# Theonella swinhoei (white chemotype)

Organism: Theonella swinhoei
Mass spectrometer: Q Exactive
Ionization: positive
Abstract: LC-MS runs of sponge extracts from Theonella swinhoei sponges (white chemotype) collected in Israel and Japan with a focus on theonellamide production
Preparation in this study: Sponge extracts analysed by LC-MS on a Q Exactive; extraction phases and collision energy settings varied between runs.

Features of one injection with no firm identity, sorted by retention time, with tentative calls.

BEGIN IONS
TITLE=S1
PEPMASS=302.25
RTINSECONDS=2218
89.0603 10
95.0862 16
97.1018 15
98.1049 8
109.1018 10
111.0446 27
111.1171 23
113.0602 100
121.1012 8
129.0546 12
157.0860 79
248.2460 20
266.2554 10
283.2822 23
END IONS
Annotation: Fragments with one fitting formula: 111.1171 C8H15+, 97.1018 C7H13+, 95.0862 C7H11+.

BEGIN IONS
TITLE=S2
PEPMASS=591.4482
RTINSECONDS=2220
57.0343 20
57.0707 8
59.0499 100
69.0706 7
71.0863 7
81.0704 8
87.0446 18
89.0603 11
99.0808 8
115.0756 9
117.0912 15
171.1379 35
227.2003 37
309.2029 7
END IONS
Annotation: Fragments with one fitting formula: 87.0446 C4H7O2+, 59.0499 C3H7O+, 57.0343 C3H5O+.

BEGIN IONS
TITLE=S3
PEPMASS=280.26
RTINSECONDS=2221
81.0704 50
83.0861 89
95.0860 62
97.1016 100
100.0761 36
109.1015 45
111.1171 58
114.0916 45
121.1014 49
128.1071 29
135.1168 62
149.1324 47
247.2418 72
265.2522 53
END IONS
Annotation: No annotation.

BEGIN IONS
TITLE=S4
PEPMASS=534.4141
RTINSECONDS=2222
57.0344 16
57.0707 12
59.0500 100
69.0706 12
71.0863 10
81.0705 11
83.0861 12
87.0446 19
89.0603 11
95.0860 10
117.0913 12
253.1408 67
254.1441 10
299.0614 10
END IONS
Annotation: Fragments with one fitting formula: 87.0446 C4H7O2+, 69.0706 C5H9+, 59.0500 C3H7O+.

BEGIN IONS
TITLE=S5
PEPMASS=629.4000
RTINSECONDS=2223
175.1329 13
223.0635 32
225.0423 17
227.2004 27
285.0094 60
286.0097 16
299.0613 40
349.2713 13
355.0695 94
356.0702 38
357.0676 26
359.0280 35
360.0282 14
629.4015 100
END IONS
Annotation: Reads as siloxane background ion. (p = 0.95)

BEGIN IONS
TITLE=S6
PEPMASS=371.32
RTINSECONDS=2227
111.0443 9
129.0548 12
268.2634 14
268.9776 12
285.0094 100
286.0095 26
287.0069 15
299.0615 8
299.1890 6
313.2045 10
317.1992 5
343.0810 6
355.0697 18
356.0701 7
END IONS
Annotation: Fragments with one fitting formula: 129.0548 C6H9O3+, 111.0443 C6H7O2+.

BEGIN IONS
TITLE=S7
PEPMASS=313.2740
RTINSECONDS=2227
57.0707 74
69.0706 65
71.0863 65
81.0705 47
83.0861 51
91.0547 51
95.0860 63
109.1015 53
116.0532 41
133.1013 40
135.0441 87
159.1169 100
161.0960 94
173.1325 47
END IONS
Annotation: Fragments with one fitting formula: 71.0863 C5H11+, 69.0706 C5H9+, 57.0707 C4H9+.

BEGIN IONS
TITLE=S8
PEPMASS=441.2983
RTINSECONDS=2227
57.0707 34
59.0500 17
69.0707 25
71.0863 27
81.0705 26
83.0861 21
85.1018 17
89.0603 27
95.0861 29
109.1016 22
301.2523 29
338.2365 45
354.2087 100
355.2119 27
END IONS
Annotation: Fragments with one fitting formula: 95.0861 C7H11+, 89.0603 C4H9O2+, 71.0863 C5H11+.

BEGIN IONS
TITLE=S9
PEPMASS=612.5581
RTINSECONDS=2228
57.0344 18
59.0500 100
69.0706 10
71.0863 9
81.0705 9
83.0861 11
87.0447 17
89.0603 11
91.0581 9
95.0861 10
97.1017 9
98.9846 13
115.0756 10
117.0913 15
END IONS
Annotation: Fragments with one fitting formula: 117.0913 C6H13O2+, 87.0447 C4H7O2+, 59.0500 C3H7O+.

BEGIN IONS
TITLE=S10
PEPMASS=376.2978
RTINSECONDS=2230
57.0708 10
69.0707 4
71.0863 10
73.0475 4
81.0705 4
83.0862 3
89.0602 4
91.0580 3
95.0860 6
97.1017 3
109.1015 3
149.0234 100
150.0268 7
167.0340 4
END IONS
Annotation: Fragments with one fitting formula: 95.0860 C7H11+, 71.0863 C5H11+.

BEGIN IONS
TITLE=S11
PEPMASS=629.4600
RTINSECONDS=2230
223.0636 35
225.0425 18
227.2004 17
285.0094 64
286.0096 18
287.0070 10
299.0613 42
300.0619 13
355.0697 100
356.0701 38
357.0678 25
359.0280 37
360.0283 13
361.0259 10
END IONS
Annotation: Reads as siloxane background ion. (p = 0.95)

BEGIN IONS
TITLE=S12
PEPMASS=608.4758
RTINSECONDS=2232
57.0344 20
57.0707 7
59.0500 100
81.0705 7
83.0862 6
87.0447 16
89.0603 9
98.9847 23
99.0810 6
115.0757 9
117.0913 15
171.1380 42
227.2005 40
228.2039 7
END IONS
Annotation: Fragments with one fitting formula: 117.0913 C6H13O2+, 87.0447 C4H7O2+, 59.0500 C3H7O+.

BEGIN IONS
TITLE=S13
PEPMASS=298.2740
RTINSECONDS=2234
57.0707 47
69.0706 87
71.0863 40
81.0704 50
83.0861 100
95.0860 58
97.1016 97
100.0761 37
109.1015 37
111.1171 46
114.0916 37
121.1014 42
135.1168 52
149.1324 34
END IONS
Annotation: Fragments with one fitting formula: 97.1016 C7H13+, 83.0861 C6H11+, 69.0706 C5H9+.

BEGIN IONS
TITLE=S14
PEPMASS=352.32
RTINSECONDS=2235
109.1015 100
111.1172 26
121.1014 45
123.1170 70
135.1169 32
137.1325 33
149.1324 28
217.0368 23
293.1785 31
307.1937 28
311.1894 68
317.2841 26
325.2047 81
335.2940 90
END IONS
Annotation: Fragments with one fitting formula: 123.1170 C9H15+, 121.1014 C9H13+, 109.1015 C8H13+.

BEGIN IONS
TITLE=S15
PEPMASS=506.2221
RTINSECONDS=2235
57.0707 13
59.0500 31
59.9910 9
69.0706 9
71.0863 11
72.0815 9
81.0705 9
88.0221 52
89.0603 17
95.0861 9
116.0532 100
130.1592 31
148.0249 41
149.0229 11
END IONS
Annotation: Fragments with one fitting formula: 130.1592 C8H20N+, 89.0603 C4H9O2+, 59.0500 C3H7O+.
